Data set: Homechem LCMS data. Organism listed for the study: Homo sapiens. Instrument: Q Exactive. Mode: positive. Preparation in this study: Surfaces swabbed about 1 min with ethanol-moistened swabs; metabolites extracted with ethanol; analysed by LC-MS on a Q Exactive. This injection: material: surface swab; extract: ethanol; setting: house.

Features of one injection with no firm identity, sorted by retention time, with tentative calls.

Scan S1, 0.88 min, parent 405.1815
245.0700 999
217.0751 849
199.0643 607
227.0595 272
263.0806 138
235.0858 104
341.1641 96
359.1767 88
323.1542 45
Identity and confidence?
Formula candidates: C16H29N4O6S+ 0.19; C15H35O8P2+ 0.12.

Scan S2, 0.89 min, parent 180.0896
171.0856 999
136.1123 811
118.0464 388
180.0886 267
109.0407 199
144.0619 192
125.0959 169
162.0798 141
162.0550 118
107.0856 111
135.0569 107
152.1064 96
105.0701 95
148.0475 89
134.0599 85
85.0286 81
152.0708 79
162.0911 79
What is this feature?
Neutral losses: H2O to 162.0798. Low-mass fragments fit 152.0708 C8H10NO2+, 107.0856 C8H11+, 105.0701 C8H9+.

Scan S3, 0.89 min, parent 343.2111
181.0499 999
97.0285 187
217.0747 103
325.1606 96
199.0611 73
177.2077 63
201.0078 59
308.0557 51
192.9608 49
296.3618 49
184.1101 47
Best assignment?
Ion formula probably C16H32NaO6+. A better scan would help confirm this.

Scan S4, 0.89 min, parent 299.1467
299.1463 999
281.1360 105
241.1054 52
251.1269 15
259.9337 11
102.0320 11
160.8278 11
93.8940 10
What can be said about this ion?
Ion formula probably C13H24NaO6+.
Peak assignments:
- 299.1463 precursor
- 281.1360 C13H22NaO5+ (H2O lost)
- 251.1269 C12H20NaO4+ (CH4O2 lost)
- 241.1054 C10H18NaO5+ (C3H6O lost)

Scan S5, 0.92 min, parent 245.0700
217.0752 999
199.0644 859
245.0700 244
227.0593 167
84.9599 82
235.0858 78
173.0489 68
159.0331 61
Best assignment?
Likely metal adduct ion.

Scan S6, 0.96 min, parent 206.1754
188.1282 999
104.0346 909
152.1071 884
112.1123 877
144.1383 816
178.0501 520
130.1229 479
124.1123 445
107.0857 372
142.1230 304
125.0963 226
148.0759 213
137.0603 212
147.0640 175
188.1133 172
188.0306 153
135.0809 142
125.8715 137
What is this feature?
Ion formula probably C10H24NO3+.

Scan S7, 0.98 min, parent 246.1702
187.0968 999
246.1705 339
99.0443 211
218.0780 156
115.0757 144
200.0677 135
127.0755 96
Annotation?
C12H24NO4+; most likely C12H24NO4 as [M]+. No structure assigned. Class: Organonitrogen compounds.
Peak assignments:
- 246.1705 precursor
- 187.0968 C9H15O4+ (C3H9N lost)
- 127.0755 C7H11O2+ (C5H13NO2 lost)
- 115.0757 C6H11O2+ (C6H13NO2 lost)
- 99.0443 C5H7O2+ (C7H17NO2 lost)

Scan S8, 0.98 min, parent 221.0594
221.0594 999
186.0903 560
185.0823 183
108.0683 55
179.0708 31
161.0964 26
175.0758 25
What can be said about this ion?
C10H10ClN4+; most likely C10H9ClN4 as [M+H]+. No structure assigned. A better scan would help confirm this.
Peak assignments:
- 221.0594 precursor
- 186.0903 C10H10N4+•
- 185.0823 C10H9N4+ (HCl lost)
Structure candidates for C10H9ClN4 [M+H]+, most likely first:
- 26% 4-N-(6-chloropyridazin-3-yl)benzene-1,4-diamine, Nc1ccc(Nc2ccc(Cl)nn2)cc1
- 4% 4-N-(5-chloropyrimidin-2-yl)benzene-1,4-diamine, Nc1ccc(Nc2ncc(Cl)cn2)cc1
- 3% Nc1ccc(Nc2nccc(Cl)n2)cc1 (in silico)
- 67% other

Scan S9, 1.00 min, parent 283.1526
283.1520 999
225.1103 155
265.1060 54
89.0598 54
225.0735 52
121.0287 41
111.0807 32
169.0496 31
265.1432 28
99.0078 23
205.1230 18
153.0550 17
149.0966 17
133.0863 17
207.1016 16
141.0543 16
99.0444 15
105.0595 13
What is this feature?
Ion formula probably C13H24NaO5+.
Peak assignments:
- 283.1520 precursor
- 225.1103 C10H18NaO4+ (C3H6O lost)
- 225.0735 C9H14NaO5+ (C4H10 lost)
- 205.1230 C13H17O2+ (H7NaO3 lost)
- 153.0550 C8H9O3+ (C5H15NaO2 lost)
- 149.0966 C10H13O+ (C3H11NaO4 lost)
- 141.0543 C7H9O3+ (C6H15NaO2 lost)
- 133.0863 C6H13O3+ (C7H11NaO2 lost)
- 121.0287 C7H5O2+ (C6H19NaO3 lost)
- 111.0807 C7H11O+ (C6H13NaO4 lost)
- 99.0444 C5H7O2+ (C8H17NaO3 lost)
- 99.0078 C4H3O3+ (C9H21NaO2 lost)
- 89.0598 C4H9O2+ (C9H15NaO3 lost)

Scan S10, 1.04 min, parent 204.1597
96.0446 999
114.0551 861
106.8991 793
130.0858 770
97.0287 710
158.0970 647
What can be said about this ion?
Ion formula probably C10H22NO3+.
Peak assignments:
- 130.0858 C6H12NO2+ (C4H10O lost)
- 97.0287 C5H5O2+ (C5H17NO lost)
- 96.0446 C5H6NO+ (C5H16O2 lost)
Structure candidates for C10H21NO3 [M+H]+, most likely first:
- 6% CCC(C)C(C)NC(C(=O)O)C(C)O
- 6% CCCCCCNC(C(=O)O)C(C)O
- 88% other

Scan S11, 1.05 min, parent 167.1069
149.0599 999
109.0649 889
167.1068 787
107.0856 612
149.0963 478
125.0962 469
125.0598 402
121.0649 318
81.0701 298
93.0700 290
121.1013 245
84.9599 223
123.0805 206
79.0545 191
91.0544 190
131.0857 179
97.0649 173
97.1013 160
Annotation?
Composition C10H15O2+; not identified further.
Peak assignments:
- 167.1068 precursor
- 149.0963 C10H13O+ (H2O lost)
- 131.0857 C10H11+ (2 H2O lost)
- 125.0598 C7H9O2+ (C3H6 lost)
- 121.0649 C8H9O+ (C2H6O lost)
- 109.0649 C7H9O+ (C3H6O lost)
- 107.0856 C8H11+ (C2H4O2 lost)
- 97.1013 C7H13+ (C3H2O2 lost)
- 97.0649 C6H9O+ (C4H6O lost)
- 93.0700 C7H9+ (C3H6O2 lost)
- 91.0544 C7H7+ (C3H8O2 lost)
- 81.0701 C6H9+ (C4H6O2 lost)
- 79.0545 C6H7+ (C4H8O2 lost)

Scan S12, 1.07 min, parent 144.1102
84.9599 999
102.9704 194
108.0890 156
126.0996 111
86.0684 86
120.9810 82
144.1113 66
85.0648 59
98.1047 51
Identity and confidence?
Composition C8H15O2+; not identified further. The selected precursor is its M+1 isotope peak.

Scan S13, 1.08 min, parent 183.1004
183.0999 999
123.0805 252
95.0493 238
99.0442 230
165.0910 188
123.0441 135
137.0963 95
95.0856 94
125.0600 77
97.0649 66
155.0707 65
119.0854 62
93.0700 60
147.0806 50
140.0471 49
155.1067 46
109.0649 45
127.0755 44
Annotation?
Neutral losses: H2O to 165.0910, CH2O2 + H2O to 119.0854. Low-mass fragments fit 155.0707 C8H11O3+, 137.0963 C9H13O+, 127.0755 C7H11O2+, 125.0600 C7H9O2+, 119.0854 C9H11+, 109.0649 C7H9O+, 99.0442 C5H7O2+, 97.0649 C6H9O+, 95.0856 C7H11+, 95.0493 C6H7O+, 93.0700 C7H9+.

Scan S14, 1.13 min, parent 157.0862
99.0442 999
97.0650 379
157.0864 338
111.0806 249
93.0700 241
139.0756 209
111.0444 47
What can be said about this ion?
Composition C8H13O3+; not identified further. A better scan would help confirm this.
Peak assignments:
- 157.0864 precursor
- 139.0756 C8H11O2+ (H2O lost)
- 111.0806 C7H11O+ (CH2O2 lost)
- 111.0444 C6H7O2+ (C2H6O lost)
- 99.0442 C5H7O2+ (C3H6O lost)
- 97.0650 C6H9O+ (C2H4O2 lost)
- 93.0700 C7H9+ (CH2O2 + H2O lost)

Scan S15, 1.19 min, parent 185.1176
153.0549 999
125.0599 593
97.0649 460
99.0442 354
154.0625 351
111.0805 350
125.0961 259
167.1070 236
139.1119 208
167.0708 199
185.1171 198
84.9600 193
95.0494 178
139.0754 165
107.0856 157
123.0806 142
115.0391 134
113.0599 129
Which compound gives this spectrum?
C10H17O3+; most likely C10H16O3 as [M+H]+. No structure assigned.
Peak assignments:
- 185.1171 precursor
- 167.1070 C10H15O2+ (H2O lost)
- 139.1119 C9H15O+ (CH2O2 lost)
- 139.0754 C8H11O2+ (C2H6O lost)
- 125.0599 C7H9O2+ (C3H8O lost)
- 115.0391 C5H7O3+ (C5H10 lost)
- 113.0599 C6H9O2+ (C4H8O lost)
- 111.0805 C7H11O+ (C3H6O2 lost)
- 107.0856 C8H11+ (C2H6O3 lost)
- 99.0442 C5H7O2+ (C5H10O lost)
- 97.0649 C6H9O+ (C4H8O2 lost)
- 95.0494 C6H7O+ (C4H10O2 lost)

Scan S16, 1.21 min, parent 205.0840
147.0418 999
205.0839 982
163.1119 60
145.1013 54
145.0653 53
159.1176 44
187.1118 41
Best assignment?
Ion formula probably C10H14NaO3+.
Peak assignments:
- 205.0839 precursor
- 147.0418 C7H8NaO2+ (C3H6O lost)
- 145.0653 C10H9O+ (H5NaO2 lost)
Structure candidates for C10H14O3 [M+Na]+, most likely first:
- 9% 2,2,6-trimethyl-7,7a-dihydro-3aH-1,3-benzodioxol-4-one, CC1=CC(=O)C2OC(C)(C)OC2C1
- 7% 2,2-dimethyl-4,4a,8,8a-tetrahydro-1,3-benzodioxin-5-one, CC1(C)OCC2C(=O)C=CCC2O1
- 6% 5-[(4S)-2,2-dimethyl-1,3-dioxolan-4-yl]penta-2,4-dienal, CC1(C)OCC(C=CC=CC=O)O1
- 4% 2,2,3a-trimethyl-4,7a-dihydro-1,3-benzodioxol-5-one, CC1(C)OC2C=CC(=O)CC2(C)O1
- 3% 2,2,7a-trimethyl-3a,4-dihydro-1,3-benzodioxol-5-one, CC1(C)OC2CC(=O)C=CC2(C)O1
- 71% other

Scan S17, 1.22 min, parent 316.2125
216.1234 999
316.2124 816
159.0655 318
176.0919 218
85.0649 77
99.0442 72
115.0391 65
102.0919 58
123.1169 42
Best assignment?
Tentatively COC(=O)CCC(=O)OCCN1C(C)(C)CC(O)CC1(C)C (C16H29NO5, [M+H]+).
Peak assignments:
- 316.2124 precursor
- 216.1234 C10H18NO4+ (C6H12O lost)
- 176.0919 C7H14NO4+ (C9H16O lost)
- 159.0655 C7H11O4+ (C9H19NO lost)
- 123.1169 C9H15+ (C7H15NO5 lost)
- 115.0391 C5H7O3+
- 102.0919 C5H12NO+
- 99.0442 C5H7O2+
- 85.0649 C5H9O+
Structure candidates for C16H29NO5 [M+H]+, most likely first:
- 66% COC(=O)CCC(=O)OCCN1C(C)(C)CC(O)CC1(C)C
- 6% C=C(CC(=O)OC)OOCCN1C(C)(C)CC(O)CC1(C)C
- 3% COC(=O)CCC(=O)OCCN1C(C)(C)CCC(O)C1(C)C
- 25% other

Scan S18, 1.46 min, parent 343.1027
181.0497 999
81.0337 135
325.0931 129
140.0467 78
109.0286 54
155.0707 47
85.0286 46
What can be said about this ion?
Tentatively COc1cc(C(=O)OCC2OC(O)C(O)C(O)C2O)cc(OC)c1O or a related isomer (C15H20O10, [M+H-H2O]+). Class: Tannins.
Peak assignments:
- 325.0931 C15H17O8+ (H2O lost)
- 181.0497 C9H9O4+ (C6H10O5 lost)
- 155.0707 C8H11O3+ (C7H8O6 lost)
- 109.0286 C6H5O2+
- 85.0286 C4H5O2+
- 81.0337 C5H5O+
Structure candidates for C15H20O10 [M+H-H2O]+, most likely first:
- 59% COc1cc(C(=O)OCC2OC(O)C(O)C(O)C2O)cc(OC)c1O
- 5% Benzoic acid + 1O, 2MeO, O-Hex, COc1cc(C(=O)OC2OC(CO)C(O)C(O)C2O)cc(OC)c1O
- 36% other

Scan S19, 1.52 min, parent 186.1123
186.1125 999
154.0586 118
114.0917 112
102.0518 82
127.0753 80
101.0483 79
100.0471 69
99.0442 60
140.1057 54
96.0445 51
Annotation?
Composition C9H16NO3+; not identified further. A better scan would help confirm this.

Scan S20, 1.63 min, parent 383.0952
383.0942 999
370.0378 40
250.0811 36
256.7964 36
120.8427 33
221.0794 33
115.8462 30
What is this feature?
Ion formula probably C15H20NaO10+. A better scan would help confirm this.

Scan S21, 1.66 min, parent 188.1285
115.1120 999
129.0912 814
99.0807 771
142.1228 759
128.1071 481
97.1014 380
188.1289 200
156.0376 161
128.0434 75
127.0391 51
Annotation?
Tentatively 2-amino-4-oxononanoic acid, CCCCCC(=O)CC(N)C(=O)O (C9H17NO3, [M+H]+). Class: Carboxylic acids and derivatives.
Peak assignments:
- 188.1289 precursor
- 142.1228 C8H16NO+ (CH2O2 lost)
- 129.0912 C7H13O2+ (C2H5NO lost)
- 128.1071 C7H14NO+ (C2H4O2 lost)
- 115.1120 C7H15O+ (C2H3NO2 lost)
- 99.0807 C6H11O+ (C3H7NO2 lost)
- 97.1014 C7H13+ (C2H5NO3 lost)
Structure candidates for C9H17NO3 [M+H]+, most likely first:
- 52% 2-amino-4-oxononanoic acid, CCCCCC(=O)CC(N)C(=O)O
- 48% other

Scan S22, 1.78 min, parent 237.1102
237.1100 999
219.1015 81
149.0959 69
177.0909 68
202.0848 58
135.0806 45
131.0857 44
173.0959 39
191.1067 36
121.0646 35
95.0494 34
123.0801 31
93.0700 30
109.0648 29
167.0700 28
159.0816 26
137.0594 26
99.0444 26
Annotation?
Ion formula probably C11H18NaO4+. This ion alone may not settle the call.
Peak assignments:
- 237.1100 precursor
- 177.0909 C11H13O2+ (H5NaO2 lost)
- 167.0700 C9H11O3+ (C2H7NaO lost)
- 159.0816 C11H11O+ (H7NaO3 lost)
- 149.0959 C10H13O+ (CH5NaO3 lost)
- 137.0594 C8H9O2+ (C3H9NaO2 lost)
- 131.0857 C10H11+ (CH7NaO4 lost)
- 121.0646 C8H9O+ (C3H9NaO3 lost)
- 109.0648 C7H9O+ (C4H9NaO3 lost)
- 99.0444 C5H7O2+ (C6H11NaO2 lost)
- 95.0494 C6H7O+ (C5H11NaO3 lost)
- 93.0700 C7H9+ (C4H9NaO4 lost)

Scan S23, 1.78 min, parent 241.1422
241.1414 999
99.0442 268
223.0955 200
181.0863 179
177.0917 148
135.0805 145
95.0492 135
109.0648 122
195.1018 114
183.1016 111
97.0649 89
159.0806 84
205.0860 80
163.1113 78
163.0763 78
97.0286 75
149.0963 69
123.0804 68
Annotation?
Low-mass fragments fit 149.0963 C10H13O+, 99.0442 C5H7O2+, 97.0649 C6H9O+, 97.0286 C5H5O2+, 95.0492 C6H7O+.

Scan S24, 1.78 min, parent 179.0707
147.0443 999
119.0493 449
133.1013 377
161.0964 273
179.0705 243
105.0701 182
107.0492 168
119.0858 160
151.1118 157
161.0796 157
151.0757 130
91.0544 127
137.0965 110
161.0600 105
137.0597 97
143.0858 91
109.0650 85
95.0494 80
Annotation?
Tentatively Methyl 4-hydroxycinnamate, COC(=O)C=Cc1ccc(O)cc1 or a related isomer (C10H10O3, [M+H]+).
Peak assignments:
- 179.0705 precursor
- 161.0600 C10H9O2+ (H2O lost)
- 151.0757 C9H11O2+ (CO lost)
- 147.0443 C9H7O2+ (CH4O lost)
- 137.0597 C8H9O2+ (C2H2O lost)
- 119.0493 C8H7O+ (C2H4O2 lost)
- 109.0650 C7H9O+ (C3H2O2 lost)
- 107.0492 C7H7O+ (C3H4O2 lost)
- 105.0701 C8H9+ (C2H2O3 lost)
- 95.0494 C6H7O+ (C4H4O2 lost)
- 91.0544 C7H7+ (C3H4O3 lost)
Structure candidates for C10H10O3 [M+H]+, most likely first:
- 34% Methyl 4-hydroxycinnamate, COC(=O)C=Cc1ccc(O)cc1
- 7% Coniferyl aldehyde, COc1cc(C=CC=O)ccc1O
- 59% other

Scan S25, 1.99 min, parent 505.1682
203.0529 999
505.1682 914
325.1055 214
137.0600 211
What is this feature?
Tentatively Hovetrichoside A, COc1cc(C(CO)C(OC2OC(CO)C(O)C(O)C2O)c2ccc(O)c(OC)c2)ccc1O or a related isomer (C23H30O11, [M+Na]+). Class: Stilbenes.
Peak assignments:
- 505.1682 precursor
- 325.1055 C17H18NaO5+ (C6H12O6 lost)
- 203.0529 C6H12NaO6+
- 137.0600 C8H9O2+
Structure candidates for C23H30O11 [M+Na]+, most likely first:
- 60% Hovetrichoside A, COc1cc(C(CO)C(OC2OC(CO)C(O)C(O)C2O)c2ccc(O)c(OC)c2)ccc1O
- 40% other
